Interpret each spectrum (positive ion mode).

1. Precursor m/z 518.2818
- s over 40%: 103.039 [C4H7O3+]	117.055 [C5H9O3+]
- m 10 to 40%: 161.081 [C7H13O4+]
- w up to 10%: 87.044 [C4H7O2+]	89.060 [C4H9O2+]	103.076 [C5H11O2+]	121.086	131.070	133.086 [C6H13O3+]	147.065 [C6H11O4+]	147.102	163.097	177.112	182.191	191.092	207.123	235.118	249.134	501.256	518.286 [C21H44NO13+ (precursor)]
What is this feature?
[M+NH4]+ of C21H40O13; best candidate, uncertain: COC(=O)COCCOCCOCCOCCOCCOCCOCCOCCOCC(=O)O. Class: Carboxylic acids and derivatives. Retention time: 4.9 min.
Possible structures for C21H40O13 [M+NH4]+ (probability): COC(=O)COCCOCCOCCOCCOCCOCCOCCOCCOCC(=O)O 0.67; something else 0.33

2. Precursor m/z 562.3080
- s over 40%: 103.039 [C4H7O3+]	117.055 [C5H9O3+]
- m 10 to 40%: 161.081 [C7H13O4+]
- w up to 10%: 87.044 [C4H7O2+]	89.060 [C4H9O2+]	103.076 [C5H11O2+]	121.086	131.070	133.086 [C6H13O3+]	147.066 [C6H11O4+]	147.102	163.096	177.113	191.092	207.123	235.118	249.133	545.284	562.315
Best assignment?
[M+NH4]+ of C23H44O14; best candidate, uncertain: COC(=O)COCCOCCOCCOCCOCCOCCOCCOCCOCCOCC(=O)O. Class: Carboxylic acids and derivatives. Retention time: 5.1 min.
Possible structures for C23H44O14 [M+NH4]+ (probability): COC(=O)COCCOCCOCCOCCOCCOCCOCCOCCOCCOCC(=O)O 0.63; something else 0.37

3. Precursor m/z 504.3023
- s over 40%: 117.055 [C5H9O3+]
- m 10 to 40%: 89.060 [C4H9O2+ (piece *CCOCCO)]	133.086 [C6H13O3+ (piece *CCOCCOCCO)]	161.081 [C7H13O4+]
- w up to 10%: 87.044 [C4H7O2+]	103.039	131.070	177.112 [C8H17O4+ (piece *CCOCCOCCOCCO)]	182.191	221.138	249.134	487.275
Identity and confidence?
Likely COC(=O)COCCOCCOCCOCCOCCOCCOCCOCCOCCO (C21H42O12, [M+NH4]+). Class: Carboxylic acids and derivatives. Retention time: 4.8 min.
Possible structures for C21H42O12 [M+NH4]+ (probability): COC(=O)COCCOCCOCCOCCOCCOCCOCCOCCOCCO 0.79; something else 0.21

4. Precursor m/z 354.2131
- s over 40%: 99.044 [C5H7O2+]	117.055 [C5H9O3+]
- m 10 to 40%: 87.044 [C4H7O2+]	100.076	101.060 [C5H9O2+]	103.039 [C4H7O3+]	115.076 [C6H11O2+]	131.071 [C6H11O3+]	161.081 [C7H13O4+ (C8H19NO4 lost)]	164.071 [C9H10NO2+ (C6H22O6 lost)]	322.131	336.146
- w up to 10%: 85.065 [C5H9O+]	89.060 [C4H9O2+]	97.065 [C6H9O+]	103.076 [C5H11O2+]	105.070 [C8H9+]	107.086 [C8H11+]	119.086 [C9H11+]	128.071	129.091 [C7H13O2+]	133.087 [C6H13O3+]	143.071 [C7H11O3+]	262.108	276.090	276.125	290.142	291.125	301.145	304.121	308.152	318.138	319.119	319.155	336.184	337.129
What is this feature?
Ion C15H32NO8+, likely [M+NH4]+ of C15H28O8; structure open. Retention time: 4.9 min.

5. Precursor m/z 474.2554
- s over 40%: 103.039 [C4H7O3+]	117.055 [C5H9O3+ (piece *CCOCC(=O)OC)]
- m 10 to 40%: 161.081 [C7H13O4+ (piece *CCOCCOCC(=O)OC)]
- w up to 10%: 87.044 [C4H7O2+]	89.060 [C4H9O2+]	103.075 [C5H11O2+]	121.086	131.070	133.086	147.065 [C6H11O4+]	147.102	163.097	191.092	207.123	235.118	249.133	457.229	474.258 [C19H40NO12+ (precursor)]
What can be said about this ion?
Likely COC(=O)COCCOCCOCCOCCOCCOCCOCCOCC(=O)O (C19H36O12, [M+NH4]+). Class: Carboxylic acids and derivatives. Retention time: 4.7 min.
Possible structures for C19H36O12 [M+NH4]+ (probability): COC(=O)COCCOCCOCCOCCOCCOCCOCCOCC(=O)O 0.72; something else 0.28

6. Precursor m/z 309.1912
- s over 40%: 117.055 [C5H9O3+ (C9H20O4 lost)]
- m 10 to 40%: 81.070 [C6H9+]	103.039 [C4H7O3+]	115.076 [C6H11O2+ (C8H18O5 lost)]	203.107	291.125
- w up to 10%: 89.060 [C4H9O2+]	93.070 [C7H9+]	95.086 [C7H11+]	99.044 [C5H7O2+]	99.081 [C6H11O+]	101.060 [C5H9O2+]	107.086 [C8H11+]	109.065 [C7H9O+]	117.091 [C6H13O2+ (C8H16O5 lost)]	119.086 [C9H11+ (C5H18O7 lost)]	145.101 [C11H13+ (C3H16O7 lost)]	147.081 [C10H11O+ (C4H18O6 lost)]	157.102 [C12H13+ (C2H16O7 lost)]	159.081 [C11H11O+ (C3H18O6 lost)]	159.117 [C12H15+ (C2H14O7 lost)]	161.096 [C11H13O+ (C3H16O6 lost)]	175.112 [C12H15O+ (C2H14O6 lost)]	185.097	189.091	203.070	213.091	217.122	231.102	235.148	245.118	249.112	263.128	273.114	277.160	291.163
Which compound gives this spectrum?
Ion C14H29O7+, likely [M+H]+ of C14H28O7; structure open. A better scan would help confirm this. Retention time: 5.0 min.

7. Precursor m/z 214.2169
- s over 40%: 95.086 [C7H11+ (C6H17NO lost)]	109.101 [C8H13+ (C5H15NO lost)]	123.117	179.180 [C13H23+ (H2O + NH3 lost)]	214.217 [C13H28NO+ (precursor)]
- m 10 to 40%: 81.070 [C6H9+ (C7H19NO lost)]	83.086 [C6H11+ (C7H17NO lost)]	97.101 [C7H13+ (C6H15NO lost)]	137.133 [C10H17+ (C3H11NO lost)]
- w up to 10%: 79.055	82.073	85.065	85.101	93.070	99.081	108.089	111.080	115.112	123.081	126.092	136.085	138.091	140.107	140.144	142.087	154.085	154.159 [C10H20N+ (C3H8O lost)]	168.103	168.139	170.118	182.080	182.120	196.133	196.206	197.117	197.190
Identity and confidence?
Composition C13H28NO+; not identified further. Retention time: 5.0 min.

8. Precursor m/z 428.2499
- s over 40%: 117.055 [C5H9O3+]	428.252 [C18H38NO10+ (precursor)]
- m 10 to 40%: 161.081 [C7H13O4+]
- w up to 10%: 87.044	89.060	99.044	101.060	103.075	108.044	113.060	115.076	133.086	138.091	150.056	182.081	205.108	249.134	255.113	274.108	287.140	291.135	347.150	365.163	375.146	383.192	393.158	410.219
Identity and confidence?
Ion C18H38NO10+, likely [M+NH4]+ of C18H34O10; structure open. Retention time: 5.0 min.
Possible structures for C18H34O10 [M+NH4]+ (probability): CCOC(=O)CCOCCOCCOCCOCCOCCOCC(=O)OC 0.51; something else 0.49

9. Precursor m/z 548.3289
- s over 40%: 117.055 [C5H9O3+]
- m 10 to 40%: 89.060 [C4H9O2+ (piece *CCOCCO)]	133.086 [C6H13O3+ (piece *CCOCCOCCO)]	161.081 [C7H13O4+]
- w up to 10%: 87.044 [C4H7O2+]	117.091	131.071	177.113 [C8H17O4+ (piece *CCOCCOCCOCCO)]	233.154	249.134	531.302
Identity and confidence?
Likely COC(=O)COCCOCCOCCOCCOCCOCCOCCOCCOCCOCCO (C23H46O13, [M+NH4]+). Class: Carboxylic acids and derivatives. Retention time: 4.9 min.
Possible structures for C23H46O13 [M+NH4]+ (probability): COC(=O)COCCOCCOCCOCCOCCOCCOCCOCCOCCOCCO 0.73; O=C(O)CCOCCOCCOCCOCCOCCOCCOCCOCCOCCOCCO 0.04; something else 0.23

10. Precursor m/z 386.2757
- s over 40%: 103.076 [C5H11O2+]	147.102 [C7H15O3+]
- m 10 to 40%: 89.060 [C4H9O2+]	115.076 [C6H11O2+]	117.055 [C5H9O3+]	305.139	312.149	351.145
- w up to 10%: 81.070	86.097	87.044 [C4H7O2+]	95.049 [C6H7O+]	99.044 [C5H7O2+]	101.060 [C5H9O2+]	107.086 [C8H11+]	109.065 [C7H9O+]	113.059 [C6H9O2+]	133.086 [C6H13O3+]	137.060	151.076 [C9H11O2+]	161.096 [C11H13O+]	163.076 [C10H11O2+]	245.118	259.134	273.113	280.122	291.123	312.182	323.149	333.134	333.170	336.147	351.107	354.158	369.160	369.249 [C17H37O8+ (NH3 lost)]
Which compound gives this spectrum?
Ion C17H40NO8+, likely [M+NH4]+ of C17H36O8; structure open. Class: Organooxygen compounds. Retention time: 5.0 min.
Possible structures for C17H36O8 [M+NH4]+ (probability): 1,3-bis[2-[2-(2-methoxyethoxy)ethoxy]ethoxy]propane, COCCOCCOCCOCCCOCCOCCOCCOC 0.07; CCOCCOCCOCCOCCOCCOCCOCCOC 0.07; something else 0.86

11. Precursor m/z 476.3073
- s over 40%: 87.044 [C4H7O2+]
- m 10 to 40%: 89.060 [C4H9O2+ (piece *CCOCCO)]	113.060 [C6H9O2+]	131.071 [C6H11O3+]	133.086 [C6H13O3+ (piece *CCOCCOCCO)]
- w up to 10%: 95.049 [C6H7O+]	97.065	101.060	117.055	117.091	139.076	157.086	175.097 [C8H15O4+]	177.112 [C8H17O4+ (piece *CCOCCOCCOCCO)]	201.113	219.123 [C10H19O5+]	395.229 [C18H35O9+ (C2H11NO2 lost)]
What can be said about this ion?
Likely decaethylene glycol, OCCOCCOCCOCCOCCOCCOCCOCCOCCOCCO (C20H42O11, [M+NH4]+). Class: Organooxygen compounds. Retention time: 4.7 min.
Possible structures for C20H42O11 [M+NH4]+ (probability): decaethylene glycol, OCCOCCOCCOCCOCCOCCOCCOCCOCCOCCO 0.73; COC(COCCOCCOCCOCCOCCOCCOCCOCCO)OC 0.03; something else 0.24

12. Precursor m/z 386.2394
- s over 40%: 103.076 [C5H11O2+]	117.055 [C5H9O3+]
- m 10 to 40%: 147.102 [C7H15O3+]	161.081 [C7H13O4+]
- w up to 10%: 87.044	89.060	101.060	103.039	115.076	133.086	249.133	305.142	351.148	369.216	386.243 [C16H36NO9+ (precursor)]
Annotation?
[M+NH4]+ of C16H32O9; best candidate, uncertain: COCCOCCOCCOCCOCCOCCOCC(=O)OC. Class: Carboxylic acids and derivatives. Retention time: 4.9 min.
Possible structures for C16H32O9 [M+NH4]+ (probability): COCCOCCOCCOCCOCCOCCOCC(=O)OC 0.68; COCCOCCOCCOCCOCCOCCOCCC(=O)O 0.03; something else 0.29

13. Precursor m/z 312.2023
- s over 40%: 117.055 [C5H9O3+ (C8H21NO4 lost)]
- m 10 to 40%: 103.076 [C5H11O2+]	117.091 [C6H13O2+ (C7H17NO5 lost)]
- w up to 10%: 87.044	89.060 [C4H9O2+]	103.039	114.092	115.076	124.076	131.071	133.086	147.102 [C7H15O3+ (C6H15NO4 lost)]	161.081 [C7H13O4+ (C6H17NO3 lost)]	161.118 [C8H17O3+ (C5H13NO4 lost)]	166.086	234.112	252.123	280.119	294.136	294.206	295.177
What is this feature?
[M+NH4]+ of C13H26O7; a weak lead is CCOC(=O)COCCOCCOCCOCCOC or something close to it. Class: Carboxylic acids and derivatives. Retention time: 5.0 min.
Possible structures for C13H26O7 [M+NH4]+ (probability): CCOCCOCCOCCOCCOCC(=O)OC 0.23; CCOC(=O)COCCOCCOCCOCCOC 0.06; something else 0.71

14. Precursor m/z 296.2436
- s over 40%: 117.091 [C6H13O2+ (C8H21NO3 lost)]	251.186 [C12H27O5+ (C2H7N lost)]
- m 10 to 40%: 117.055 [C5H9O3+ (C9H25NO2 lost)]	131.070 [C6H11O3+ (C8H23NO2 lost)]	175.133
- w up to 10%: 87.044	89.060	97.065	99.081 [C6H11O+ (C8H23NO4 lost)]	101.060	101.096	103.075	115.076 [C6H11O2+ (C8H23NO3 lost)]	118.058	124.076	135.102	137.060	161.081	190.087	192.102	193.143	204.065	218.082	222.111	233.175 [C12H25O4+ (C2H9NO lost)]	236.091	236.128	246.076	250.108	250.144	260.131	264.088	264.124	278.104	278.140	278.176
Which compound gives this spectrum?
[M+NH4]+ of C14H30O5; best candidate, uncertain: CCOCC(C)OCC(C)OCC(C)OCC(C)O. Class: Organooxygen compounds. Retention time: 4.6 min.
Possible structures for C14H30O5 [M+NH4]+ (probability): CCOCC(C)OCC(C)OCC(C)OCC(C)O 0.59; 2-[2-[2-(2-ethoxypropoxy)propoxy]propoxy]propan-1-ol, CCOC(C)COC(C)COC(C)COC(C)CO 0.06; something else 0.35

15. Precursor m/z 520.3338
- s over 40%: 87.044 [C4H7O2+]
- m 10 to 40%: 89.060 [C4H9O2+ (piece *CCOCCO)]	113.060 [C6H9O2+]	131.071 [C6H11O3+]	133.086 [C6H13O3+ (piece *CCOCCOCCO)]
- w up to 10%: 83.050	85.065	95.049 [C6H7O+]	97.065	98.984	99.044	101.060	103.039	107.071	115.076	117.055	117.091	121.065	139.076	151.076	157.087 [C8H13O3+]	167.071	175.097 [C8H15O4+]	177.113 [C8H17O4+ (piece *CCOCCOCCOCCO)]	182.191	201.113	214.217	219.123	439.255
What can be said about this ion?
Likely undecaethylene glycol, OCCOCCOCCOCCOCCOCCOCCOCCOCCOCCOCCO (C22H46O12, [M+NH4]+). Class: Organooxygen compounds. Retention time: 4.9 min.
Possible structures for C22H46O12 [M+NH4]+ (probability): undecaethylene glycol, OCCOCCOCCOCCOCCOCCOCCOCCOCCOCCOCCO 0.71; something else 0.29

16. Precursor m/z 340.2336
- s over 40%: 103.039 [C4H7O3+]	117.055 [C5H9O3+]
- m 10 to 40%: 87.044 [C4H7O2+]	101.060 [C5H9O2+]	115.076 [C6H11O2+]	126.092	131.071 [C6H11O3+]	137.060 [C8H9O2+]	140.071	262.109	280.119	305.139	308.114	322.130	322.171
- w up to 10%: 89.060 [C4H9O2+]	93.070 [C7H9+]	99.044 [C5H7O2+]	107.086 [C8H11+]	109.065 [C7H9O+]	113.060 [C6H9O2+]	128.071	147.065 [C6H11O4+ (C9H23NO3 lost)]	192.101	234.114	247.119	248.093	280.192	287.129	290.105	304.157	305.102	308.152	308.188	322.204	323.150
What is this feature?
Ion C15H34NO7+, likely [M+NH4]+ of C15H30O7; structure open. A better scan would help confirm this. Retention time: 5.0 min.

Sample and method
Source given for the study: environmental samples
Instrument: Q Exactive
Study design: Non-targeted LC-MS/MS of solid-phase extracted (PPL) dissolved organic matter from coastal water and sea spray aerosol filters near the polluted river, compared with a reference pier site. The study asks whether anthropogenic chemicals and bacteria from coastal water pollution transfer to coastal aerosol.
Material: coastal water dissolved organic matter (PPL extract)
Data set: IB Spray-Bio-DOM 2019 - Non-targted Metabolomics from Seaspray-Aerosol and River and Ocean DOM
